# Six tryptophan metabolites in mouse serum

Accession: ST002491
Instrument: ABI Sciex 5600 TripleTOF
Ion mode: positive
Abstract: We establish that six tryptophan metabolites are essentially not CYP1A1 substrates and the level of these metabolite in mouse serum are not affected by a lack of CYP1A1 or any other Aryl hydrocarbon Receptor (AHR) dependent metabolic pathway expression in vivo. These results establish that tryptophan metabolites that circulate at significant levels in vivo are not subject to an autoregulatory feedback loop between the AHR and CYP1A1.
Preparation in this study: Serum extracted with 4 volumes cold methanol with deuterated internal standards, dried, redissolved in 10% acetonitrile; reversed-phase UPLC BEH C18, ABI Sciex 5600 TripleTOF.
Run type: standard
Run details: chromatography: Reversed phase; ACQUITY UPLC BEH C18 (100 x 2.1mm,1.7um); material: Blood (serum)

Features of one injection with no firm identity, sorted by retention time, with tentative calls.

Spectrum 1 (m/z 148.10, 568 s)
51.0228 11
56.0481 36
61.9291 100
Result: Reads as inorganic or metal-containing ion. This scan alone may not settle the call. (p = 0.78)

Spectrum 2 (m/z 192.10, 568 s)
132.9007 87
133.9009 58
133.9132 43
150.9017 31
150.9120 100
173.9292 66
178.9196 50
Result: Reads as inorganic or metal-containing ion. This scan alone may not settle the call. (p = 0.78)

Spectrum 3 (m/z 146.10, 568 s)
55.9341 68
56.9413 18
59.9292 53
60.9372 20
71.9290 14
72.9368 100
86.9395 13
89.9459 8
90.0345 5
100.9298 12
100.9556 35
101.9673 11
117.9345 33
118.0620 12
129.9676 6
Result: Reads as inorganic or metal-containing ion. (p = 0.80)

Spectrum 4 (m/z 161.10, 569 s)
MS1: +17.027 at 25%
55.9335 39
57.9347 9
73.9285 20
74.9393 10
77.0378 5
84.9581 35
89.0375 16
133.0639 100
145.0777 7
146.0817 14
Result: Reads as inorganic or metal-containing ion. This scan alone may not settle the call. (p = 0.78)

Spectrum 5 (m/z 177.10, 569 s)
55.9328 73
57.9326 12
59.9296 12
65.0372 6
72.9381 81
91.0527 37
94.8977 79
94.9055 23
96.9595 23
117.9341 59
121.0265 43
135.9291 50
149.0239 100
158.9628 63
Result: Reads as inorganic or metal-containing ion. This scan alone may not settle the call. (p = 0.78)

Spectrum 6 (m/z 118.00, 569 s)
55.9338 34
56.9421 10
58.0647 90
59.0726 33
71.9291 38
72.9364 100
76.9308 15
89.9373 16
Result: Reads as inorganic or metal-containing ion. (p = 0.80)

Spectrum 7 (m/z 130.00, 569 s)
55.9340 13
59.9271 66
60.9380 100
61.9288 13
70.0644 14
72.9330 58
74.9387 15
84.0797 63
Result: Reads as inorganic or metal-containing ion. This scan alone may not settle the call. (p = 0.78)

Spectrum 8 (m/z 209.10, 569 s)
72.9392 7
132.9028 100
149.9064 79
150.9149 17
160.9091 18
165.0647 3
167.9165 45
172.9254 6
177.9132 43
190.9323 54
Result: Reads as inorganic or metal-containing ion. (p = 0.80)

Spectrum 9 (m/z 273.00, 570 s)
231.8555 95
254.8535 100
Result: Reads as inorganic or metal-containing ion. This scan alone may not settle the call. (p = 0.78)

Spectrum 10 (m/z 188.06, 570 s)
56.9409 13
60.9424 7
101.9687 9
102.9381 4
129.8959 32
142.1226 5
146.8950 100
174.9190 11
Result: Reads as inorganic or metal-containing ion. (p = 0.80)

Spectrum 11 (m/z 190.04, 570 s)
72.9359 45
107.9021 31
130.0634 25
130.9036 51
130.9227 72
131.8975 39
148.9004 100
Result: Reads as inorganic or metal-containing ion. This scan alone may not settle the call. (p = 0.78)

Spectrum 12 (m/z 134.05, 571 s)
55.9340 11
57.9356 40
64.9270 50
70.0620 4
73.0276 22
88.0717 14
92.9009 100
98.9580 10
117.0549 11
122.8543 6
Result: Reads as inorganic or metal-containing ion. This scan alone may not settle the call. (p = 0.78)

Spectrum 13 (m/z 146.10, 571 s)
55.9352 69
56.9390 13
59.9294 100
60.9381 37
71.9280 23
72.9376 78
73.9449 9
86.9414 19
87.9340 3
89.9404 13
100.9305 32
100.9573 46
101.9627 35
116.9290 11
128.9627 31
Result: Reads as inorganic or metal-containing ion. (p = 0.80)

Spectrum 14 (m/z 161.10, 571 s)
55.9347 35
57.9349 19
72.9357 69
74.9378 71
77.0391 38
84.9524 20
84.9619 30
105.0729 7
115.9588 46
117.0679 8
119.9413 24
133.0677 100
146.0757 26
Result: Reads as inorganic or metal-containing ion. This scan alone may not settle the call. (p = 0.78) The spectrum may be mixed.

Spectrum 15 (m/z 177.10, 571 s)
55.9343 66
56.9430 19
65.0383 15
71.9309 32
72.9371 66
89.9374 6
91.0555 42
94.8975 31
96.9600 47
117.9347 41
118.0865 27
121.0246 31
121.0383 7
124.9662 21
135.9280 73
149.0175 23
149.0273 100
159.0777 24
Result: Reads as inorganic or metal-containing ion. This scan alone may not settle the call. (p = 0.78)

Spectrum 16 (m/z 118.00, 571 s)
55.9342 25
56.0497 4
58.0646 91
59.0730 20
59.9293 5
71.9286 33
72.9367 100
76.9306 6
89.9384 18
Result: Reads as inorganic or metal-containing ion. (p = 0.80)
